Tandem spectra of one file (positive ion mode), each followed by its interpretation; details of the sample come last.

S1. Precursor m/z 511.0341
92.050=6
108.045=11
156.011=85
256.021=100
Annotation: Possibly a dimer of the ion at 256.021. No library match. Formula: undetermined. Retention 2.7 min.

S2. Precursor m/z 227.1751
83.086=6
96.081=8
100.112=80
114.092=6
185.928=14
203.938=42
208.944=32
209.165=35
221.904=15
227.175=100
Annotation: Likely formula C12H22N2O2 ([M+H]+, ion C12H23N2O2+). (p = 0.79). Retention 2.5 min.
Peaks:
227.175 = C12H23N2O2+ (precursor)
209.165 = C12H21N2O+ (loss of H2O)
114.092 = C6H12NO+
100.112 = C6H14N+
96.081 = C6H10N+
83.086 = C6H11+

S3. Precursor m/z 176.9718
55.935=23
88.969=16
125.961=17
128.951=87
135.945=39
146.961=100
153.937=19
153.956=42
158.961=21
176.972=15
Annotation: Reads as inorganic or metal-containing ion. (p = 0.80). Retention 2.5 min.

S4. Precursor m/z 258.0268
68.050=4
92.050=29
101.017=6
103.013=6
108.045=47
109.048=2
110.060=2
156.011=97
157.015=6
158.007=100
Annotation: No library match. Formula: undetermined. Retention 2.7 min.

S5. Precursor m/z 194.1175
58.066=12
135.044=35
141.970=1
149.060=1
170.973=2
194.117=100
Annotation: Likely formula C11H16NO2 ([M]+, ion C11H16NO2+). (p = 0.88). Retention 2.7 min.
Chance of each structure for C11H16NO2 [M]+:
(4-carboxyphenyl)methyl-trimethylazanium, C[N+](C)(C)Cc1ccc(C(=O)O)cc1: 0.53
(3-carboxyphenyl)methyl-trimethylazanium, C[N+](C)(C)Cc1cccc(C(=O)O)c1: 0.06
something else: 0.41
Peaks:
194.117 = C11H16NO2+ (precursor)
135.044 = C8H7O2+ (loss of C3H9N)
58.066 = C3H8N+

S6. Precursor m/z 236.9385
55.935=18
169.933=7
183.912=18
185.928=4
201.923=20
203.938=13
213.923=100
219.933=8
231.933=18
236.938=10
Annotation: Reads as inorganic or metal-containing ion. (p = 0.80). Retention 2.7 min.

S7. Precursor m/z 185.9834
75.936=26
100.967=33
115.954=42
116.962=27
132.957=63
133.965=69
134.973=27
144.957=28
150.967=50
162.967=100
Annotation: Reads as inorganic or metal-containing ion. (p = 0.80). Retention 2.5 min.

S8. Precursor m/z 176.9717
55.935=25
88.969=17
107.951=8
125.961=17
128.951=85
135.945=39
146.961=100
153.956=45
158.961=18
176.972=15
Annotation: Reads as inorganic or metal-containing ion. (p = 0.80). Retention 2.7 min.

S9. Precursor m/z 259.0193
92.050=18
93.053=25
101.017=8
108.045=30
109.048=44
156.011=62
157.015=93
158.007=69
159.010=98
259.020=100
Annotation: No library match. Formula: undetermined. Retention 2.7 min.

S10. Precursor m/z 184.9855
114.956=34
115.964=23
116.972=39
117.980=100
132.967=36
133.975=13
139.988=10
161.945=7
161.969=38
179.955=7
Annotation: Reads as inorganic or metal-containing ion. (p = 0.80). Retention 2.7 min.

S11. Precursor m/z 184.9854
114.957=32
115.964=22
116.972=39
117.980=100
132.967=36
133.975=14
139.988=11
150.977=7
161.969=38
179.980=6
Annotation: Reads as inorganic or metal-containing ion. (p = 0.80). Retention 2.6 min.

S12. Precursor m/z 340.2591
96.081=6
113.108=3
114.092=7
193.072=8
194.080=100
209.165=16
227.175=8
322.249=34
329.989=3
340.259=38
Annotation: Ion formula C18H34N3O3+; adduct and structure open. A better scan would help confirm this. Some main peaks are unassigned, so the spectrum may be mixed. Retention 2.6 min.

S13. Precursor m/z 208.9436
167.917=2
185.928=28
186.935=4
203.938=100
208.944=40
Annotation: Reads as inorganic or metal-containing ion. (p = 0.80). Retention 2.5 min.

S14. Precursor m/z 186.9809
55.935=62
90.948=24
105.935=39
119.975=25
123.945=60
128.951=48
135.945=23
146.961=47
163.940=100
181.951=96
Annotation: Reads as inorganic or metal-containing ion. (p = 0.80). Retention 2.5 min.

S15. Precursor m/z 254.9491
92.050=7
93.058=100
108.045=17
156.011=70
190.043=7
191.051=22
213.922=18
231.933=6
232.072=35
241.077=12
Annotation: Reads as inorganic or metal-containing ion. A better scan would help confirm this. (p = 0.78). Retention 2.6 min.

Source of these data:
Method: laboratory 9
Run type: pooled QC
Data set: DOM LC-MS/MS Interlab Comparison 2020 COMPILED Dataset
